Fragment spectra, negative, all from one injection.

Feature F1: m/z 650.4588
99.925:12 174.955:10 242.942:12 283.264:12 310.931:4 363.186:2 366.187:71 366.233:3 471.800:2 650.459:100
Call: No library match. Candidate ion formulas, none certain: C44H60NO3- (score 0.29, explains 37%). Retention 5.6 min. Collision energy 25.

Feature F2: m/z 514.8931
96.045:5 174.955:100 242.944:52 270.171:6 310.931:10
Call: Reads as inorganic or metal-containing ion. Retention 5.6 min. Collision energy 25.

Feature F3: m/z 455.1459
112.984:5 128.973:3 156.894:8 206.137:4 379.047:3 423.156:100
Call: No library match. Candidate ion formulas, none certain: C23H23N2O8- (score 0.17, explains 46%). Retention 5.6 min. Collision energy 25.

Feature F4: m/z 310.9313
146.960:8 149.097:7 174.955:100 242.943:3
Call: Reads as inorganic or metal-containing ion. Retention 5.6 min. Collision energy 25.

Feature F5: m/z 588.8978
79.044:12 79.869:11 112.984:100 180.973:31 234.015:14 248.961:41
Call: Reads as inorganic or metal-containing ion. Retention 5.6 min. Collision energy 25.

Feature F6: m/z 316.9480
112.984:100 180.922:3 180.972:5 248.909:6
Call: Reads as inorganic or metal-containing ion. Retention 5.6 min. Collision energy 25.

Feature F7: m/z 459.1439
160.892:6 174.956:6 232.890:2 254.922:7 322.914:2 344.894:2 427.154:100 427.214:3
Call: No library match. No confident formula. Retention 5.6 min. Collision energy 25.

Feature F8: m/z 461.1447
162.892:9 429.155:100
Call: Probably not a sample metabolite as such: silver adduct ion, AgC18H35O5Na-. Retention 5.6 min. Collision energy 25.

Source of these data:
MS platform: Thermo Q Exactive Orbitrap
Study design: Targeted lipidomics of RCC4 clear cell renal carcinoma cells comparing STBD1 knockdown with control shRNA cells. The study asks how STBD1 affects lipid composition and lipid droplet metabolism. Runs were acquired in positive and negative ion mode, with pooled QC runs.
Run type: pooled QC
Method: negative ion mode
Sample metadata: chromatography: Reversed phase; ACQUITY UPLC CSH C18 (150 x 2.1mm,1.7um); material: Renal cancer cells (RCC4)
Data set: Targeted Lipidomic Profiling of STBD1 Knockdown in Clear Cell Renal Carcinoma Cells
